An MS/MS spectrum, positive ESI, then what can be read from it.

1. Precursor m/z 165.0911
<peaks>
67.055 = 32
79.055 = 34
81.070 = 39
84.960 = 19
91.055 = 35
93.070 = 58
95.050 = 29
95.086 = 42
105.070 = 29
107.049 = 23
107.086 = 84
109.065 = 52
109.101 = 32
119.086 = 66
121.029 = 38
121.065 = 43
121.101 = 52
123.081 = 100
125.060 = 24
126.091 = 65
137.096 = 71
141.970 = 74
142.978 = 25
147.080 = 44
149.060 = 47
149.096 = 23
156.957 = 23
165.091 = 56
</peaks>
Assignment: Likely formula C10H12O2 ([M+H]+, ion C10H13O2+). (p = 0.84). Retention time: 1.2 min.
Ranked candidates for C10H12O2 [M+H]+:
- Eugenol, C=CCc1ccc(O)c(OC)c1 16%
- p-Methoxy coumaryl alcohol, COc1ccc(C=CCO)cc1 7%
- prop-2-enyl hepta-2,4,6-trienoate, C=CC=CC=CC(=O)OCC=C 3%
- 2,7-dimethylocta-2,4,6-trienedial, CC(C=O)=CC=CC=C(C)C=O 3%
- none of these 71%

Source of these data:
Source given for the study: environmental samples
Acquired on: Q Exactive HF
Preparation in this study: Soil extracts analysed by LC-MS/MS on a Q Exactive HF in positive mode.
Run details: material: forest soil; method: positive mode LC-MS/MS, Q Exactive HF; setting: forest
Study: Tuebingen Forest Soil Meta-Metabolome
Accession: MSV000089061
